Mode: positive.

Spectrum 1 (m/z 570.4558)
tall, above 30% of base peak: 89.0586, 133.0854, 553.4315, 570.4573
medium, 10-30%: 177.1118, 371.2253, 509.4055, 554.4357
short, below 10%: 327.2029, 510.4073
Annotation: Composition C29H64NO9+; not identified further. A better scan would help confirm this. Estimated probability 0.96. RT = 399 s.
Peak formulas, by exact mass: 89.0586 C4H9O2+ | 133.0854 C6H13O3+ | 177.1118 C8H17O4+ | 371.2253 C16H35O9+ | 509.4055 C27H57O8+ (loss of C2H7NO) | 553.4315 C29H61O9+ (loss of NH3) | 570.4573 C29H64NO9+ precursor
Possible structures for C29H60O9 [M+NH4]+ (probability): 0.19 CCCCCCCCCCCCCOCCOCCOCCOCCOCCOCCOCCOCCO | 0.81 something else

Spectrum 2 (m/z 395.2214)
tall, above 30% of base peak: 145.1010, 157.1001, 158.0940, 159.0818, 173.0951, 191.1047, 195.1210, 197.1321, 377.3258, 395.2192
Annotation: Tentative composition C25H31O4+. RT = 400 s

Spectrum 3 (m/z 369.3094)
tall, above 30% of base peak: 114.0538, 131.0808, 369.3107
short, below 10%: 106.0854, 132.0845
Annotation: Tentative composition C21H41N2O3+. A better scan would help confirm this. Estimated probability 0.82. RT = 400 s.
Peak formulas, by exact mass: 106.0854 C4H12NO2+ | 114.0538 C5H8NO2+ | 131.0808 C5H11N2O2+ | 369.3107 C21H41N2O3+ precursor
Possible structures for C21H40N2O3 [M+H]+ (probability): 0.13 N-[3-(oxaldehydoylamino)propyl]hexadecanamide, CCCCCCCCCCCCCCCC(=O)NCCCNC(=O)C=O | 0.87 something else

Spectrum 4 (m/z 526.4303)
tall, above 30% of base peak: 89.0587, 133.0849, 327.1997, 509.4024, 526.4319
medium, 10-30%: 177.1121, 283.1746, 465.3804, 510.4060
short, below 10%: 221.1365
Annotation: Tentative composition C27H60NO8+. Another ion of the same compound would help confirm this. Estimated probability 0.82. RT = 401 s.
Peak formulas, by exact mass: 283.1746 C12H27O7+ | 327.1997 C14H31O8+ | 509.4024 C27H57O8+ (loss of NH3) | 526.4319 C27H60NO8+ precursor

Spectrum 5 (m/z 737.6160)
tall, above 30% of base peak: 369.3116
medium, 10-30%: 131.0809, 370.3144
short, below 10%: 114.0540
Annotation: Tentative composition C42H81N4O6+. Estimated probability 0.87. RT = 403 s.
Peak formulas, by exact mass: 114.0540 C5H8NO2+ | 131.0809 C5H11N2O2+ | 369.3116 C21H41N2O3+

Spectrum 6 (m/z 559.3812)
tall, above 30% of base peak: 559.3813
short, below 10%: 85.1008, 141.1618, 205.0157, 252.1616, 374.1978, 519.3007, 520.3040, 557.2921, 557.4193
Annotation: Tentative composition C28H56NaO9+. A better scan would help confirm this. RT = 405 s

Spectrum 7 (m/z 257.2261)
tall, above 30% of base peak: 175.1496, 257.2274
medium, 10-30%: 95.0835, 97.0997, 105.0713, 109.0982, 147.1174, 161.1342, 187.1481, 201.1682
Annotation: Tentative composition C19H29+. A better scan would help confirm this. RT = 406 s

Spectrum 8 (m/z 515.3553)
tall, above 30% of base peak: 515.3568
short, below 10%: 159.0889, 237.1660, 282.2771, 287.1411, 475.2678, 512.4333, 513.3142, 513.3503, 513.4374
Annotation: Tentative composition C26H52NaO8+. A better scan would help confirm this. RT = 408 s
